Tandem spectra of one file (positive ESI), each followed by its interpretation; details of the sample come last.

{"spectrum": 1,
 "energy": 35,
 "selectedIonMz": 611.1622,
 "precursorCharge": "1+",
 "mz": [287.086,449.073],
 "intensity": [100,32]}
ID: Best ion formula, uncertain: C27H31O16+. A better scan would help confirm this. (p = 0.89). tR 41.3 min.

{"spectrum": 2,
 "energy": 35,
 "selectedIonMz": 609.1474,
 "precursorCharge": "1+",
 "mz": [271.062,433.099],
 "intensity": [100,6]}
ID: Best ion formula, uncertain: C27H29O16+. A better scan would help confirm this. tR 41.9 min.

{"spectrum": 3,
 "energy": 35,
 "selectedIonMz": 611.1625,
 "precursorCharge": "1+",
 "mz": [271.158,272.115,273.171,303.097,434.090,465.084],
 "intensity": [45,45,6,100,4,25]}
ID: Best ion formula, uncertain: C27H31O16+. A better scan would help confirm this. Much of the strong signal is not assigned to this ion. tR 42.0 min.

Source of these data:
Listed for the study as a whole: Petroselinum crispum, blank sample
Acquired on: LTQ-FT (Thermo Fisher Scientific)
Run details: cultivar: Paramount; tissue: shoot; treatment: cultivation shelf grown, 34S labeled; organism: Petroselinum crispum
Project: LC-MS analysis of parsley
Accession: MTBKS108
